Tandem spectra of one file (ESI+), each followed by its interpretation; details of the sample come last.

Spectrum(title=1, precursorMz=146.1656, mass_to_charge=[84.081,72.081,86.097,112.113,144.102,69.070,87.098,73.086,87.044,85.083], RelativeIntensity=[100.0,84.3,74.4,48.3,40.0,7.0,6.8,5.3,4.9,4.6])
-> spermidine, NCCCCNCCCN; C7H19N3, [M+H]+. No standard was run. Some main peaks are unassigned, so the spectrum may be mixed. RT 15 s.

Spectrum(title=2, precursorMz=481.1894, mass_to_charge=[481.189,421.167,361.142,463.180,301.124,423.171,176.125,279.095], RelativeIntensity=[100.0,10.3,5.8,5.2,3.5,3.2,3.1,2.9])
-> The ion is C18H34NaO13+. A better scan would help confirm this. RT 32 s.

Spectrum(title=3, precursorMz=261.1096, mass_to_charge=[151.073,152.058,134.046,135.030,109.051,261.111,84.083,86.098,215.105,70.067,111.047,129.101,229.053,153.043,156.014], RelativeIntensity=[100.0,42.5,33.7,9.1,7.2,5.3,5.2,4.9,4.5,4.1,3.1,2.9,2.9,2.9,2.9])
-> Ion C11H13N6O2+, likely [M+H]+ of C11H12N6O2; structure open. RT 54 s.
Assigned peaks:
  m/z 109.051 C4H5N4+
  m/z 134.046 C5H4N5+
  m/z 135.030 C5H3N4O+
  m/z 152.058 C7H8N2O2+•
  m/z 215.105 C10H11N6+
  m/z 261.111 precursor
Structure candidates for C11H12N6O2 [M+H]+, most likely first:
  Nc1nc(N)c2ncn(C3C=CC(C(=O)O)C3)c2n1 (in silico) 0.19
  none of these 0.81

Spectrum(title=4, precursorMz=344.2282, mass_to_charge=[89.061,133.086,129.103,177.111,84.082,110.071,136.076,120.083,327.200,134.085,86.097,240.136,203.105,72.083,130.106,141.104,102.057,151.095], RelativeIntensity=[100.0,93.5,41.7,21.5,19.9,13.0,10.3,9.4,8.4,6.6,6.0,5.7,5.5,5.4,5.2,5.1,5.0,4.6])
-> Tentatively heptaethylene glycol, OCCOCCOCCOCCOCCOCCOCCO (C14H30O8, [M+NH4]+). A better scan would help confirm this. RT 160 s.
Assigned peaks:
  m/z 89.061 C4H9O2+
  m/z 133.086 C6H13O3+
Structure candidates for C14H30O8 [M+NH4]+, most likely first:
  heptaethylene glycol, OCCOCCOCCOCCOCCOCCOCCO 0.54
  none of these 0.46

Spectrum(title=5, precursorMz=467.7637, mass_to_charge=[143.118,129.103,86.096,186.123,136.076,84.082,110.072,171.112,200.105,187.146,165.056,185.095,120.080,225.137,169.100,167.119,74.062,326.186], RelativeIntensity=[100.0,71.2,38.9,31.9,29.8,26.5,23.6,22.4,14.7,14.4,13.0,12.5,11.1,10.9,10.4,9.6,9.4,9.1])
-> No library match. No formula scored well. Fragments with one fitting formula: 167.119 C9H15N2O+, 143.118 C7H15N2O+, 136.076 C8H10NO+, 110.072 C5H8N3+, 86.096 C5H12N+. Often a marker: 136.076 (tyrosine immonium), 110.072 (histidine immonium), 86.096 (leucine or isoleucine immonium); isomers are possible. RT 165 s.

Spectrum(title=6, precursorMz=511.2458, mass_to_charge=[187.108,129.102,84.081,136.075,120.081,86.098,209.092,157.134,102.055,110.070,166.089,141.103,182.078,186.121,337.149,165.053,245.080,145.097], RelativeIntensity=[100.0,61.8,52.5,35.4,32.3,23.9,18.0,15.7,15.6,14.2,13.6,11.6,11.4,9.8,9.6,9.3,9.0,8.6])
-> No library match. No formula scored well. Fragments with one fitting formula: 157.134 C8H17N2O+, 129.102 C6H13N2O+, 120.081 C8H10N+, 102.055 C4H8NO2+, 84.081 C5H10N+. Often a marker: 120.081 (phenylalanine immonium), 84.081 (lysine or pipecolate immonium); isomers are possible. RT 172 s.

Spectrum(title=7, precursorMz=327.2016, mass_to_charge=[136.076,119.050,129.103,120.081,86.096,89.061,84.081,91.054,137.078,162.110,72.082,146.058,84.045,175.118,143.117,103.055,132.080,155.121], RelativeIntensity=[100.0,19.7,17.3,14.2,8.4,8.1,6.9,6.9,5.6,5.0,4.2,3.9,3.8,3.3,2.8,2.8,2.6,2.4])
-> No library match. No formula scored well. Fragments with one fitting formula: 136.076 C8H10NO+, 129.103 C6H13N2O+, 120.081 C8H10N+, 91.054 C7H7+, 86.096 C5H12N+, 84.081 C5H10N+. Often a marker: 136.076 (tyrosine immonium); isomers are possible. RT 160 s.

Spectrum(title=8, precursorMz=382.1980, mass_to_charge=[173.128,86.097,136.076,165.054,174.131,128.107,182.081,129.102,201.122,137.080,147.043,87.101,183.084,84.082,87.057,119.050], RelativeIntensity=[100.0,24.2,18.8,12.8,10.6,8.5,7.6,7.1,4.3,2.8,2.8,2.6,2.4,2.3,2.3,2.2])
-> Ion C18H28N3O6+, likely [M+H]+ of C18H27N3O6; structure open. Class: Polypeptides. RT 153 s.
Assigned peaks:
  m/z 86.097 C5H12N+
  m/z 128.107 C7H14NO+
  m/z 129.102 C6H13N2O+
  m/z 136.076 C8H10NO+
  m/z 165.054 C9H9O3+
  m/z 173.128 C8H17N2O2+
  m/z 182.081 C9H12NO3+
Structure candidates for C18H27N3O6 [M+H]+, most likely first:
  Ser-Leu-Tyr, CC(C)CC(NC(=O)C(N)CO)C(=O)NC(Cc1ccc(O)cc1)C(=O)O 0.06
  Ser-Ile-Tyr, CCC(C)C(NC(=O)C(N)CO)C(=O)NC(Cc1ccc(O)cc1)C(=O)O 0.04
  none of these 0.90

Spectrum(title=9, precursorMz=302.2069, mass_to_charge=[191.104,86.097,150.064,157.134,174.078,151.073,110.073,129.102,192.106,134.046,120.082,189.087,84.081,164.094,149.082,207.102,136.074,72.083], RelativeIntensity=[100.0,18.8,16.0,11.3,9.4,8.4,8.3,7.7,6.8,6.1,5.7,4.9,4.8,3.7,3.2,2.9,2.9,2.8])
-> Ion formula probably C14H28N3O4+. A better scan would help confirm this. RT 147 s.

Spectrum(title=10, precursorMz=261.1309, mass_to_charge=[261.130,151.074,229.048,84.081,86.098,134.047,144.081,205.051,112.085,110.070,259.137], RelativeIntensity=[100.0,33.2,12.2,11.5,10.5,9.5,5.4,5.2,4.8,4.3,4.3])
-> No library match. No formula scored well. Fragments with one fitting formula: 84.081 C5H10N+. Often a marker: 84.081 (lysine or pipecolate immonium); isomers are possible. RT 63 s.

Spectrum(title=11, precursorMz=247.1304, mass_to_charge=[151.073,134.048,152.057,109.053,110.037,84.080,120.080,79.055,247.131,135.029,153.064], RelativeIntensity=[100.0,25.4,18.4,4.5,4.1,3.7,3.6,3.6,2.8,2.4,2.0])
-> Tentatively Nc1nc(N)c2ncn(C3C=CC(CO)C3)c2n1 (C11H14N6O, [M+H]+). RT 54 s.
Assigned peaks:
  m/z 134.048 C7H6N2O+•
  m/z 152.057 C5H6N5O+
  m/z 247.131 precursor
Structure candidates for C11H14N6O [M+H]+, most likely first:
  Nc1nc(N)c2ncn(C3C=CC(CO)C3)c2n1 0.61
  C=C1C(CO)C1Cn1cnc2c(N)nc(N)nc21 0.05
  cyclopent-2-en-1-yl-(2,6-diaminopurin-9-yl)methanol, Nc1nc(N)c2ncn(C(O)C3C=CCC3)c2n1 0.03
  none of these 0.31

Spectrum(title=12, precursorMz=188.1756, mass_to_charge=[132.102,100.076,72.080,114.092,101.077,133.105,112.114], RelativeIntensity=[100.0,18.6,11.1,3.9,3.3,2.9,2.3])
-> The ion is C9H22N3O+. Some main peaks are unassigned, so the spectrum may be mixed. RT 17 s.

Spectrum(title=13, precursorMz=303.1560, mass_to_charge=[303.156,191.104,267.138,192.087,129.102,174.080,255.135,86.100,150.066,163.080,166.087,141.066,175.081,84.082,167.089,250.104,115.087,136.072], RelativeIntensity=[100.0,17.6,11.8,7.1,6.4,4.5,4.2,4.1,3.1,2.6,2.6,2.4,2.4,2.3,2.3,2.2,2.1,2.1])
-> Tentatively Nc1nc(NC2CC2)c2ncn(C=C3CC3(CO)CO)c2n1 (C14H18N6O2, [M+H]+). A better scan would help confirm this. RT 40 s.
Assigned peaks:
  m/z 115.087 C5H11N2O+
  m/z 129.102 C6H13N2O+
  m/z 141.066 C6H9N2O2+
  m/z 150.066 C7H8N3O+
  m/z 166.087 C9H12NO2+
  m/z 174.080 C10H10N2O+•
  m/z 191.104 C8H11N6+
  m/z 192.087 C8H10N5O+
  m/z 255.135 C13H15N6+
  m/z 303.156 precursor
Structure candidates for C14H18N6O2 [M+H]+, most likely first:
  Nc1nc(NC2CC2)c2ncn(C=C3CC3(CO)CO)c2n1 0.51
  Nc1nc(NC2CC2)c2ncn(C3C=CC(CO)C3O)c2n1 0.04
  none of these 0.45

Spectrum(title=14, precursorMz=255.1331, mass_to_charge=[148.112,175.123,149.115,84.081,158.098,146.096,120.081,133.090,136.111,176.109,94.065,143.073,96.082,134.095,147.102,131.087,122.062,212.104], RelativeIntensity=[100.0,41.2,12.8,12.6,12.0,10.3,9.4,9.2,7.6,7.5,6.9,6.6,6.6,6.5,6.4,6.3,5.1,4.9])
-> Ion C12H19N2O4+, likely [M+H]+ of C12H18N2O4; structure open. RT 46 s.
Assigned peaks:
  m/z 84.081 C5H10N+
  m/z 94.065 C6H8N+
  m/z 96.082 C6H10N+
  m/z 120.081 C8H10N+
  m/z 146.096 C10H12N+
  m/z 147.102 C7H15O3+
  m/z 148.112 C10H14N+
  m/z 175.123 C11H15N2+
Structure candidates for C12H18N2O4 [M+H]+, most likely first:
  pyrraline, NC(CCCCn1c(C=O)ccc1CO)C(=O)O 0.30
  none of these 0.70

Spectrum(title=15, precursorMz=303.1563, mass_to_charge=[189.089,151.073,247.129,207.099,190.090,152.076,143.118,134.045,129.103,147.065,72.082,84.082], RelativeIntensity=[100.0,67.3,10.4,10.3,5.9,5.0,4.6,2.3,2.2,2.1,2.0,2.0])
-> Ion C14H19N6O2+, likely [M+H]+ of C14H18N6O2; structure open. RT 141 s.
Assigned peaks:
  m/z 143.118 C7H15N2O+
  m/z 189.089 C8H9N6+
  m/z 207.099 C8H11N6O+

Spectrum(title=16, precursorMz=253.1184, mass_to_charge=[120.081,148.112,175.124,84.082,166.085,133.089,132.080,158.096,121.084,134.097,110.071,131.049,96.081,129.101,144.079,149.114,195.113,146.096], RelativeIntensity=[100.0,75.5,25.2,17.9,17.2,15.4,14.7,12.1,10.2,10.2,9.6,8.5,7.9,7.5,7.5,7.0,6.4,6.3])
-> Ion formula probably C12H17N2O4+. The call may need more than this one scan. RT 50 s.
Assigned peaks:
  m/z 84.082 C5H10N+
  m/z 96.081 C6H10N+
  m/z 120.081 C8H10N+
  m/z 131.049 C9H7O+
  m/z 133.089 C9H11N+•
  m/z 134.097 C9H12N+
  m/z 148.112 C10H14N+
  m/z 175.124 C11H15N2+
  m/z 195.113 C10H15N2O2+
Structure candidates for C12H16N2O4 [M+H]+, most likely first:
  Ser-phe, NC(CO)C(=O)NC(Cc1ccccc1)C(=O)O 0.22
  none of these 0.78

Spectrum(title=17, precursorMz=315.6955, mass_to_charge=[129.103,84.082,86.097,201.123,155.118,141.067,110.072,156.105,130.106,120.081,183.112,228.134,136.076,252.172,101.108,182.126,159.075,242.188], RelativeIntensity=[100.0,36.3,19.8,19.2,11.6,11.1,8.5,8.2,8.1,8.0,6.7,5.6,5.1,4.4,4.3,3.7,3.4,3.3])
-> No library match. No formula scored well. Fragments with one fitting formula: 110.072 C5H8N3+, 86.097 C5H12N+. Often a marker: 86.097 (leucine or isoleucine immonium); isomers are possible. RT 163 s.

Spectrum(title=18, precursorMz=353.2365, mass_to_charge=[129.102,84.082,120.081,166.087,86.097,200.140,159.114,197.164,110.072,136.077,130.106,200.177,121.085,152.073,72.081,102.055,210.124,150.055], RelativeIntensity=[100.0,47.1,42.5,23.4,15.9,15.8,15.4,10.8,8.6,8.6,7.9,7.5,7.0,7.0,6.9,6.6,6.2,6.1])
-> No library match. No formula scored well. Fragments with one fitting formula: 129.102 C6H13N2O+, 120.081 C8H10N+, 110.072 C5H8N3+, 102.055 C4H8NO2+, 86.097 C5H12N+, 72.081 C4H10N+. Often a marker: 120.081 (phenylalanine immonium), 86.097 (leucine or isoleucine immonium); isomers are possible. RT 170 s.

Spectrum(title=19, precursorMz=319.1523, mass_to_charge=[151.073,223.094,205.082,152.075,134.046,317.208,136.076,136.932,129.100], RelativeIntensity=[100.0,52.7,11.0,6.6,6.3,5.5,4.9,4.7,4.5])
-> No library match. No formula scored well. RT 67 s.

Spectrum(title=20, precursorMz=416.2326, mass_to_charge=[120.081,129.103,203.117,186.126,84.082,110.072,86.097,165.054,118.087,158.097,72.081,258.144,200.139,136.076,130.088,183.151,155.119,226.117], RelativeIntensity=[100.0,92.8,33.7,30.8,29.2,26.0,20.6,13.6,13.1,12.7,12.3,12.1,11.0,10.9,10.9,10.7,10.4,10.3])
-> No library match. Candidate ion formulas, none certain: C18H34N5O4S+ (71% of fragment height). Fragments with one fitting formula: 158.097 C11H12N+, 136.076 C8H10NO+, 129.103 C6H13N2O+, 120.081 C8H10N+, 118.087 C5H12NO2+, 72.081 C4H10N+. Often a marker: 120.081 (phenylalanine immonium); isomers are possible. RT 166 s.

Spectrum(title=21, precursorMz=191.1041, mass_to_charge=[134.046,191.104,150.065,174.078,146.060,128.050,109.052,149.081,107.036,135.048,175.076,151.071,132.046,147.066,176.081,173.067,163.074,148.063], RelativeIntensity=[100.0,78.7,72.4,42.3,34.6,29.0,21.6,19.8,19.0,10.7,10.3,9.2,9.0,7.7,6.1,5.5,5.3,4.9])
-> Ion C8H11N6+, likely [M+H]+ of C8H10N6; structure open. A better scan would help confirm this. RT 152 s.
Assigned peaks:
  m/z 107.036 C4H3N4+
  m/z 134.046 C5H4N5+
  m/z 174.078 C8H8N5+
  m/z 191.104 precursor
Structure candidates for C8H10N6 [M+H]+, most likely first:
  6-N-cyclopropyl-7H-purine-2,6-diamine, Nc1nc(NC2CC2)c2[nH]cnc2n1 0.39
  2-N-cyclopropyl-7H-purine-2,6-diamine, Nc1nc(NC2CC2)nc2nc[nH]c12 0.06
  none of these 0.55

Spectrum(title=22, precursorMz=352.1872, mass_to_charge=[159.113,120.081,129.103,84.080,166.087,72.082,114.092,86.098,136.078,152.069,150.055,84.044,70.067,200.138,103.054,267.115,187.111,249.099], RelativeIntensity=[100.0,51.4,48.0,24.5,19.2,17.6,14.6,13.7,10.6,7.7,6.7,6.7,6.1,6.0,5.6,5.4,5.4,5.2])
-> [M+H]+ of C17H25N3O5; a weak lead is Val-Ser-Phe, CC(C)C(N)C(=O)NC(CO)C(=O)NC(Cc1ccccc1)C(=O)O or something close to it. RT 168 s.
Assigned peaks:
  m/z 72.082 C4H10N+
  m/z 84.044 C4H6NO+
  m/z 84.080 C5H10N+
  m/z 103.054 C8H7+
  m/z 114.092 C6H12NO+
  m/z 120.081 C8H10N+
  m/z 129.103 C6H13N2O+
  m/z 150.055 C8H8NO2+
  m/z 159.113 C7H15N2O2+
  m/z 166.087 C9H12NO2+

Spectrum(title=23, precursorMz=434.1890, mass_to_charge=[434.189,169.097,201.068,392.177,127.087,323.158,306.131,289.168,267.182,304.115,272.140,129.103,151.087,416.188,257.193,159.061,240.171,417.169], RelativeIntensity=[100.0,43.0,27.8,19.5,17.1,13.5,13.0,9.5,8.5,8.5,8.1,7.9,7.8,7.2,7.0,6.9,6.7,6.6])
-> Ion C17H32N5O4S2+, likely [M+H]+ of C17H31N5O4S2; structure open. A better scan would help confirm this. RT 28 s.
Assigned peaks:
  m/z 127.087 C6H11N2O+
  m/z 151.087 C8H11N2O+
  m/z 169.097 C8H13N2O2+
  m/z 201.068 C6H11N5OS+•
  m/z 240.171 C12H22N3O2+
  m/z 267.182 C13H23N4O2+
  m/z 272.140 C15H18N3O2+
  m/z 304.115 C12H22N3O2S2+
  m/z 306.131 C12H24N3O2S2+
  m/z 323.158 C12H27N4O2S2+
  m/z 434.189 precursor

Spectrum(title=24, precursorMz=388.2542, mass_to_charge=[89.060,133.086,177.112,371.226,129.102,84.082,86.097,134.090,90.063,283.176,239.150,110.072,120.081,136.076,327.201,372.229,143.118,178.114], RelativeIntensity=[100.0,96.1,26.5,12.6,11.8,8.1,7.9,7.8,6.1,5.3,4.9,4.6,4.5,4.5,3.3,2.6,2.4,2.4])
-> Likely Octaethylene glycol, OCCOCCOCCOCCOCCOCCOCCOCCO (C16H34O9, [M+NH4]+). Class: Organooxygen compounds. RT 171 s.
Assigned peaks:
  m/z 89.060 C4H9O2+ (piece *CCOCCO)
  m/z 133.086 C6H13O3+ (piece *CCOCCOCCO)
  m/z 177.112 C8H17O4+ (piece *CCOCCOCCOCCO)
  m/z 239.150 C10H23O6+ (piece *OCCOCCOCCOCCOCCO)
  m/z 283.176 C12H27O7+ (piece *OCCOCCOCCOCCOCCOCCO)
Structure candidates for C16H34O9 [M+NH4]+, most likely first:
  Octaethylene glycol, OCCOCCOCCOCCOCCOCCOCCOCCO 0.86
  none of these 0.14

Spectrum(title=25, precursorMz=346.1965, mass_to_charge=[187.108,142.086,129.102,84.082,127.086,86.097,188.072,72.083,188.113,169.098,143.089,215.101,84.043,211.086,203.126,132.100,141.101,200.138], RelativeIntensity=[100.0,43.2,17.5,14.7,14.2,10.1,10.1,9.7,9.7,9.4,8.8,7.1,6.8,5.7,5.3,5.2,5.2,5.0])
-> Ion C15H28N3O6+, likely [M+H]+ of C15H27N3O6; structure open. A better scan would help confirm this. RT 150 s.
Assigned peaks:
  m/z 86.097 C5H12N+
  m/z 127.086 C6H11N2O+
  m/z 129.102 C6H13N2O+
  m/z 142.086 C7H12NO2+
  m/z 169.098 C8H13N2O2+
  m/z 187.108 C8H15N2O3+

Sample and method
Species: Homo sapiens
Acquired on: maXis
Preparation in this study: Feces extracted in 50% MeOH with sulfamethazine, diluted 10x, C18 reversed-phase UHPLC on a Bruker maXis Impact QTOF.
Material: feces
Method: C18 RP-UHPLC, Bruker maXis Impact
Treatment: with buffer
Clinical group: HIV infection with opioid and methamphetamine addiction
Extract: 50% methanol
Data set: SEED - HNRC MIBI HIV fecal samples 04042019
